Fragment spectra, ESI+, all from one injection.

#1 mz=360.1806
105.0340(898) = C7H5O+
106.0385(41)
149.0609(93) = C9H9O2+
163.0759(999) = C10H11O2+ (C10H15NO3 lost)
164.0789(103)
ID: Tentatively Di(propylene glycol) dibenzoate, CC(COCC(C)OC(=O)c1ccccc1)OC(=O)c1ccccc1 (C20H22O5, [M+NH4]+). Estimated probability 0.63. Retention 0.0 min.
Ranked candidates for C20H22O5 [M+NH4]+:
  Di(propylene glycol) dibenzoate, CC(COCC(C)OC(=O)c1ccccc1)OC(=O)c1ccccc1 (0.63)
  2-(2-benzoyloxypropoxy)propyl benzoate, CC(COC(=O)c1ccccc1)OCC(C)OC(=O)c1ccccc1 (0.14)
  2-(1-benzoyloxypropan-2-yloxy)propyl benzoate, CC(COC(=O)c1ccccc1)OC(C)COC(=O)c1ccccc1 (0.06)
  3-(3-benzoyloxypropoxy)propyl benzoate, O=C(OCCCOCCCOC(=O)c1ccccc1)c1ccccc1 (0.04)
  other (0.13)

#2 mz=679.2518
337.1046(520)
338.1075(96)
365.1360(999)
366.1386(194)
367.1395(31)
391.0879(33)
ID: Candidate ion formulas, none certain: C29H43O18+ 0.15. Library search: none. Retention 0.1 min.

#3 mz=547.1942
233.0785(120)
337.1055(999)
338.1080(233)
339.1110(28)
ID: Candidate ion formulas, none certain: C26H31N2O11+ 0.11. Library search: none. Retention 0.1 min.

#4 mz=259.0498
71.9912(31)
85.0277(39)
99.0018(118) = C3H3N2S+ (C5H8N2O4 lost)
108.0452(42) = C6H6NO+ (C2H5N3O3S lost)
121.0671(26)
125.0042(447)
126.0119(999) = C4H4N3S+ (C4H7NO4 lost)
127.0149(33)
128.0090(29)
131.0023(33)
141.0003(82) = C6H5O2S+ (C2H6N4O2 lost)
144.0234(132) = C4H6N3OS+ (C4H5NO3 lost)
149.0140(42)
156.0241(51) = C5H6N3OS+ (C3H5NO3 lost)
ID: C8H11N4O4S+; most likely C8H10N4O4S as [M+H]+. No structure assigned. Estimated probability 0.83. Retention 0.4 min.
Ranked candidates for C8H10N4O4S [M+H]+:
  CON=C(C(=O)NCC(=O)O)c1csc(N)n1 (in silico) (0.19)
  other (0.81)

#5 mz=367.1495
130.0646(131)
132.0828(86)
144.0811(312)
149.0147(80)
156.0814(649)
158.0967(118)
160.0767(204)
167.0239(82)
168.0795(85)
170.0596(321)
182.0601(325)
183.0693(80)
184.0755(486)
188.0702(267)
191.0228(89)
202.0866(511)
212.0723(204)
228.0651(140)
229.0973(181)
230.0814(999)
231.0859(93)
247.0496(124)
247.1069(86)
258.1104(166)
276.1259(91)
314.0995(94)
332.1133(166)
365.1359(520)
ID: Precursor loses H2O + NH3 to 332.1133. Candidate ion formulas, none certain: C17H23N2O7+ 0.46. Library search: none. Retention 0.5 min.

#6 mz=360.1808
105.0336(795) = C7H5O+
106.0378(67)
149.0166(22)
149.0605(39)
152.0576(45) = C4H10NO5+
163.0759(999) = C10H11O2+ (C10H15NO3 lost)
164.0799(109)
173.0113(54)
189.0095(24)
191.0226(59)
209.0344(21)
210.0321(49)
244.9536(20)
247.0490(62)
ID: Tentatively Di(propylene glycol) dibenzoate, CC(COCC(C)OC(=O)c1ccccc1)OC(=O)c1ccccc1 (C20H22O5, [M+NH4]+). Class: Benzene and substituted derivatives. Estimated probability 0.62. Retention 0.5 min.
Ranked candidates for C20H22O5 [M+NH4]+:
  Di(propylene glycol) dibenzoate, CC(COCC(C)OC(=O)c1ccccc1)OC(=O)c1ccccc1 (0.62)
  2-(2-benzoyloxypropoxy)propyl benzoate, CC(COC(=O)c1ccccc1)OCC(C)OC(=O)c1ccccc1 (0.14)
  2-(1-benzoyloxypropan-2-yloxy)propyl benzoate, CC(COC(=O)c1ccccc1)OC(C)COC(=O)c1ccccc1 (0.06)
  3-(3-benzoyloxypropoxy)propyl benzoate, O=C(OCCCOCCCOC(=O)c1ccccc1)c1ccccc1 (0.04)
  other (0.14)

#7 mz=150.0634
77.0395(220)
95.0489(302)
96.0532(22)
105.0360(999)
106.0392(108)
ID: The ion is C9H9O2+. What was isolated is the M+1 isotope of that ion. Retention 0.6 min.

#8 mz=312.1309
105.0340(362) = C7H5O+
110.0347(22)
149.0600(879) = C9H9O2+ (C3H9N5O3 lost)
150.0638(30)
180.0884(999) = C7H10N5O+ (C5H8O4 lost)
181.0924(71)
ID: Tentatively N2,N2-Dimethylguanosine, CN(C)c1nc2c(ncn2C2OC(CO)C(O)C2O)c(=O)[nH]1 (C12H17N5O5, [M+H]+). Class: Purine nucleosides. Estimated probability 0.68. Retention 0.6 min.
Ranked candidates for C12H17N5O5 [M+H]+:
  N2,N2-Dimethylguanosine, CN(C)c1nc2c(ncn2C2OC(CO)C(O)C2O)c(=O)[nH]1 (0.68)
  other (0.32)

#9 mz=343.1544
105.0334(999) = C7H5O+
106.0355(44)
121.0290(31)
131.0018(40)
149.0128(38)
163.0462(29)
163.0762(958) = C10H11O2+ (C10H12O3 lost)
164.0790(113)
167.0242(29)
179.0047(22)
242.0114(21)
ID: Tentatively Di(propylene glycol) dibenzoate, CC(COCC(C)OC(=O)c1ccccc1)OC(=O)c1ccccc1 (C20H22O5, [M+H]+). Class: Benzene and substituted derivatives. Estimated probability 0.60. Retention 0.7 min.
Ranked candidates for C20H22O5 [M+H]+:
  Di(propylene glycol) dibenzoate, CC(COCC(C)OC(=O)c1ccccc1)OC(=O)c1ccccc1 (0.60)
  2-(2-benzoyloxypropoxy)propyl benzoate, CC(COC(=O)c1ccccc1)OCC(C)OC(=O)c1ccccc1 (0.11)
  3-(3-benzoyloxypropoxy)propyl benzoate, O=C(OCCCOCCCOC(=O)c1ccccc1)c1ccccc1 (0.10)
  2-(1-benzoyloxypropan-2-yloxy)propyl benzoate, CC(COC(=O)c1ccccc1)OC(C)COC(=O)c1ccccc1 (0.09)
  other (0.10)

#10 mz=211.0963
77.0396(27)
95.0497(120) = C6H7O+ (C5H8O3 lost)
105.0344(999) = C7H5O+ benzoyl
106.0362(53)
121.0301(44) = C7H5O2+ (*OC(=O)c1ccccc1)
123.0234(30)
135.0254(25)
149.0113(68)
149.0598(550) = C9H9O2+ (*CCOC(=O)c1ccccc1)
150.0630(36)
167.0216(30)
ID: Likely 2-(2-Hydroxyethoxy)ethyl benzoate, O=C(OCCOCCO)c1ccccc1 (C11H14O4, [M+H]+). Class: Benzene and substituted derivatives. Estimated probability 0.74. Retention 0.7 min.
Ranked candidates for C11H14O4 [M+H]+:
  2-(2-Hydroxyethoxy)ethyl benzoate, O=C(OCCOCCO)c1ccccc1 (0.74)
  other (0.26)

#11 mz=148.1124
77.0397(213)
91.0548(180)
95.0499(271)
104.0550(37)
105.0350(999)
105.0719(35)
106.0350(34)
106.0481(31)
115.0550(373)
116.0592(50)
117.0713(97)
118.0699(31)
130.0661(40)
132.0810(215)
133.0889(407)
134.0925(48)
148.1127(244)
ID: The ion is C10H14N+. Some main peaks are unassigned, so the spectrum may be mixed. Retention 0.9 min.

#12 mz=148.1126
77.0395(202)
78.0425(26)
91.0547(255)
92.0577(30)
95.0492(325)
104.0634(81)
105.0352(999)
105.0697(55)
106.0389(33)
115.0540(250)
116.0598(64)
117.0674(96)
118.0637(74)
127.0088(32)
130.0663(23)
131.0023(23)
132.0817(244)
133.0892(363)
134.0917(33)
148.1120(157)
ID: The ion is C10H14N+. Some main peaks are unassigned, so the spectrum may be mixed. Retention 1.0 min.

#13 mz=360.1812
105.0336(781) = C7H5O+
106.0365(33)
140.0522(32)
149.0587(38)
163.0760(999) = C10H11O2+ (C10H15NO3 lost)
164.0794(76)
181.0534(42)
197.0123(34)
199.0629(91) = C9H11O5+ (C11H15N lost)
217.0773(191)
235.0857(63)
ID: C20H26NO5+; most likely C20H22O5 as [M+NH4]+. No structure assigned. Class: Benzene and substituted derivatives. Estimated probability 0.86. Retention 1.0 min.
Ranked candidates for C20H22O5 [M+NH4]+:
  Di(propylene glycol) dibenzoate, CC(COCC(C)OC(=O)c1ccccc1)OC(=O)c1ccccc1 (0.30)
  2-(2-benzoyloxypropoxy)propyl benzoate, CC(COC(=O)c1ccccc1)OCC(C)OC(=O)c1ccccc1 (0.19)
  2-(1-benzoyloxypropan-2-yloxy)propyl benzoate, CC(COC(=O)c1ccccc1)OC(C)COC(=O)c1ccccc1 (0.08)
  3-(3-benzoyloxypropoxy)propyl benzoate, O=C(OCCCOCCCOC(=O)c1ccccc1)c1ccccc1 (0.05)
  other (0.38)

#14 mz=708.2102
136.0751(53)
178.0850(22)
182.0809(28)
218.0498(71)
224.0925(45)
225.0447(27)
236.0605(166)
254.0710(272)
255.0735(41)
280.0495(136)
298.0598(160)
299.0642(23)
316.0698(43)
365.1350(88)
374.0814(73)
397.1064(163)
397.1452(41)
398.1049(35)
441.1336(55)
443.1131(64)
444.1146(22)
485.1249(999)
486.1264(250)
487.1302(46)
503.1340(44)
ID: Candidate ion formulas, none certain: C39H34NO12+ 0.14. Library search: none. Retention 1.2 min.

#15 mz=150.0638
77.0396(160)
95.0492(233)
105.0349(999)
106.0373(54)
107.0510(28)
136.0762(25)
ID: The ion is C9H9O2+. What was isolated is the M+1 isotope of that ion. Estimated probability 0.97. Retention 1.2 min.

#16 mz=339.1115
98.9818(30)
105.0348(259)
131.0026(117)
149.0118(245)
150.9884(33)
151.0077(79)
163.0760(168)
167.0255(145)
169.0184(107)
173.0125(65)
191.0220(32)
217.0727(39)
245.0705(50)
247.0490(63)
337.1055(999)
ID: Ion formula probably C18H18NaO5+. What was isolated is the M+2 isotope of that ion. Estimated probability 0.52. Retention 1.3 min.

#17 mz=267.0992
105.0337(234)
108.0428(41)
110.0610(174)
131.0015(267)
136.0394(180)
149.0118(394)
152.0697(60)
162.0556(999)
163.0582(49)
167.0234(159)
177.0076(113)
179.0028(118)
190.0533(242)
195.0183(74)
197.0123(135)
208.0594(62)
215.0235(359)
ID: Reads as calcium adduct ion (CaC8H21NO6+). Estimated probability 0.53. Retention 1.4 min.

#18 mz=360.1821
105.0344(756) = C7H5O+
106.0390(47)
149.0608(41) = C9H9O2+
163.0768(999) = C10H11O2+ (C10H15NO3 lost)
164.0786(123)
ID: Tentatively Di(propylene glycol) dibenzoate, CC(COCC(C)OC(=O)c1ccccc1)OC(=O)c1ccccc1 (C20H22O5, [M+NH4]+). Class: Benzene and substituted derivatives. Estimated probability 0.63. Retention 1.6 min.
Ranked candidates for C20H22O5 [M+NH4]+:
  Di(propylene glycol) dibenzoate, CC(COCC(C)OC(=O)c1ccccc1)OC(=O)c1ccccc1 (0.63)
  2-(2-benzoyloxypropoxy)propyl benzoate, CC(COC(=O)c1ccccc1)OCC(C)OC(=O)c1ccccc1 (0.14)
  2-(1-benzoyloxypropan-2-yloxy)propyl benzoate, CC(COC(=O)c1ccccc1)OC(C)COC(=O)c1ccccc1 (0.06)
  3-(3-benzoyloxypropoxy)propyl benzoate, O=C(OCCCOCCCOC(=O)c1ccccc1)c1ccccc1 (0.04)
  other (0.13)

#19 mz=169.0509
68.9974(220) = C3HO2+ (C5H8O2 lost)
85.0307(54) = C4H5O2+ (C4H4O2 lost)
105.0408(66)
109.0658(58)
111.0083(999) = C5H3O3+ (C3H6O lost)
126.0321(167)
127.0359(70)
131.0016(60)
141.0550(237) = C7H9O3+ (CO lost)
ID: Tentatively 2,6-Dimethoxyquinone, COC1=CC(=O)C=C(OC)C1=O (C8H8O4, [M+H]+). Class: Organooxygen compounds. Estimated probability 0.59. Retention 1.7 min.
Ranked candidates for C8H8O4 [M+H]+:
  2,6-Dimethoxyquinone, COC1=CC(=O)C=C(OC)C1=O (0.59)
  2,5-Dimethoxy-1,4-benzoquinone, COC1=CC(=O)C(OC)=CC1=O (0.14)
  4,5-dimethoxycyclohexa-3,5-diene-1,2-dione, COC1=CC(=O)C(=O)C=C1OC (0.05)
  3,5-dimethoxycyclohexa-3,5-diene-1,2-dione, COC1=CC(=O)C(=O)C(OC)=C1 (0.04)
  other (0.18)

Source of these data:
Species: Homo sapiens
Mass spectrometer: maXis
Preparation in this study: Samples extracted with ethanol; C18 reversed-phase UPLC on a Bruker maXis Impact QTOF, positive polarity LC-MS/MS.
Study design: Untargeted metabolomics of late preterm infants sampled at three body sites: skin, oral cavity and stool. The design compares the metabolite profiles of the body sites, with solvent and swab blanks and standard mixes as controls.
Material: feces
Clinical group: healthy late preterm infant
Method: C18 RP-UPLC maXis Impact positive mode
Accession: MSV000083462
